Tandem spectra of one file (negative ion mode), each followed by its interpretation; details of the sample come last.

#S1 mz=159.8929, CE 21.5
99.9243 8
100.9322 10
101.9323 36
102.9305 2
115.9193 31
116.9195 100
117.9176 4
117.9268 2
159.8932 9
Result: Reads as inorganic or metal-containing ion. The spectrum may be mixed. Retention time: 8.8 min.

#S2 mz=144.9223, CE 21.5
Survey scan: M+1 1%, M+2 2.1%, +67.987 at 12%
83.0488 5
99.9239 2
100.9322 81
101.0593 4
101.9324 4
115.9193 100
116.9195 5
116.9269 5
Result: Reads as inorganic or metal-containing ion. Retention time: 8.8 min.

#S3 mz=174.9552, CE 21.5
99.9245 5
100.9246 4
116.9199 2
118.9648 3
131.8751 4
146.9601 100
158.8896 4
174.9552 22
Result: Reads as inorganic or metal-containing ion. Retention time: 8.8 min.

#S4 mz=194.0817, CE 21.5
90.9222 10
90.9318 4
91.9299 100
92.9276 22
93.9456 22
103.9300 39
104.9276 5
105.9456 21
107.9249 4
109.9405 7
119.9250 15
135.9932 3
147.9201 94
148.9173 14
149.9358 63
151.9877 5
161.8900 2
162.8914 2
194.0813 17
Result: Reads as inorganic or metal-containing ion. The spectrum may be mixed. Retention time: 8.8 min.

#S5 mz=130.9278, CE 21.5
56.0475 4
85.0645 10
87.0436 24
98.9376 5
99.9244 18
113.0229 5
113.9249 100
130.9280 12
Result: Reads as inorganic or metal-containing ion. Retention time: 8.8 min.

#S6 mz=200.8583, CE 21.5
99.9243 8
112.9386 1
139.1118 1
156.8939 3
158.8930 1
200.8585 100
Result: Reads as inorganic or metal-containing ion. Retention time: 8.7 min.

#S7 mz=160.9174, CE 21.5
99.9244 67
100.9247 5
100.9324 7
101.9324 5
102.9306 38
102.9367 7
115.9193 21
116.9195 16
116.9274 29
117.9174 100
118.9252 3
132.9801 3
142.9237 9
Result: Reads as inorganic or metal-containing ion. The spectrum may be mixed. Retention time: 8.8 min.

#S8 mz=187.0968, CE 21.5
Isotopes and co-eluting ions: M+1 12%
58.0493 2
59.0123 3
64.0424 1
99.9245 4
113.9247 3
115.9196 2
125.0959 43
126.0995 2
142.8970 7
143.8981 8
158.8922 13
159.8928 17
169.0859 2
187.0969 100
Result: Reads as inorganic or metal-containing ion. This scan alone may not settle the call. Retention time: 8.8 min.

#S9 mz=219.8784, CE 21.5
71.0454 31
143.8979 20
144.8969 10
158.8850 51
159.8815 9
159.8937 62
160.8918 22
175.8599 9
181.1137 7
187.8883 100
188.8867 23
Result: Reads as inorganic or metal-containing ion. Retention time: 8.8 min.

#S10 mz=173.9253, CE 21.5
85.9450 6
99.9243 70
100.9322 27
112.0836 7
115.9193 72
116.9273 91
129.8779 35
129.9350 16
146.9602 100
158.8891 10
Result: Reads as inorganic or metal-containing ion. Retention time: 8.8 min.

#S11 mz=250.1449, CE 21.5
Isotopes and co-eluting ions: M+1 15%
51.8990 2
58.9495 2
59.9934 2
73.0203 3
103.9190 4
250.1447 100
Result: Reads as inorganic or metal-containing ion. This scan alone may not settle the call. Retention time: 8.8 min.

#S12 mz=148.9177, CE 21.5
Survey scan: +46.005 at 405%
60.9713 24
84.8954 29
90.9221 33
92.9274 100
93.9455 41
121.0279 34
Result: Reads as inorganic or metal-containing ion. Retention time: 8.8 min.

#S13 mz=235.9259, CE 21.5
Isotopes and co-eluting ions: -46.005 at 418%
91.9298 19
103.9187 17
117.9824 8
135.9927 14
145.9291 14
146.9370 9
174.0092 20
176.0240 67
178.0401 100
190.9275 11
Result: Reads as inorganic or metal-containing ion. This scan alone may not settle the call. Retention time: 8.8 min.

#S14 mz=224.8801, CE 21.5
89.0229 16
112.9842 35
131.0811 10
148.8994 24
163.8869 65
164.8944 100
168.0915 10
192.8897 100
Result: Reads as inorganic or metal-containing ion. Retention time: 8.7 min.

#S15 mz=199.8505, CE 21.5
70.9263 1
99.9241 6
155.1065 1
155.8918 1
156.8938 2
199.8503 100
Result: Reads as inorganic or metal-containing ion. Retention time: 8.8 min.

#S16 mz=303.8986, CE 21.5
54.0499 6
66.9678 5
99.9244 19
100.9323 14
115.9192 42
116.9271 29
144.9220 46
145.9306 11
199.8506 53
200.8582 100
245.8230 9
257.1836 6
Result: Reads as inorganic or metal-containing ion. Retention time: 8.8 min.

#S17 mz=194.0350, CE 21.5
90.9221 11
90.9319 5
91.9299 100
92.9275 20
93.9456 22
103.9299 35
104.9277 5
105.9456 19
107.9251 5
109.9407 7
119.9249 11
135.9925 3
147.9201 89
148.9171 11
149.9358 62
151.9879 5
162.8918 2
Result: Reads as inorganic or metal-containing ion. The spectrum may be mixed. Retention time: 8.7 min.

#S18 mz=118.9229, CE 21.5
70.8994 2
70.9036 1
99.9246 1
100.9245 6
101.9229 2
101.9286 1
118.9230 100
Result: Reads as inorganic or metal-containing ion. Retention time: 8.8 min.

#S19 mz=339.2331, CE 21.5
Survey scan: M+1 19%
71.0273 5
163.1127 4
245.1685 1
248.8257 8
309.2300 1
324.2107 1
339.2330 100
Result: Ion formula C23H31O2-; adduct and structure open. This scan alone may not settle the call. Retention time: 8.7 min.

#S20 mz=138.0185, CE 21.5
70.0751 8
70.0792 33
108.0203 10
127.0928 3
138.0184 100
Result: Reads as inorganic or metal-containing ion. This scan alone may not settle the call. Retention time: 8.8 min.

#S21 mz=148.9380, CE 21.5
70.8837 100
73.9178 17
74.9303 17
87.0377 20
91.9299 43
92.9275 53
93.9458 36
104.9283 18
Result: Reads as inorganic or metal-containing ion. The spectrum may be mixed. Retention time: 8.8 min.

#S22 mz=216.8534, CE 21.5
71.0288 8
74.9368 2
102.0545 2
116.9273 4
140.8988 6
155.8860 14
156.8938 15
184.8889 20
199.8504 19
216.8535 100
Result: Reads as inorganic or metal-containing ion. Retention time: 8.8 min.

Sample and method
Organism: Solanum lycopersicum
MS platform: Thermo Q Exactive Plus Orbitrap
Sample metadata: strain: Moneymaker; treatment: hypoxia (48 h waterlogging); material: roots; extract: isopropanol/chloroform/methanol lipid extraction; method: C30 reversed phase, negative mode
Study: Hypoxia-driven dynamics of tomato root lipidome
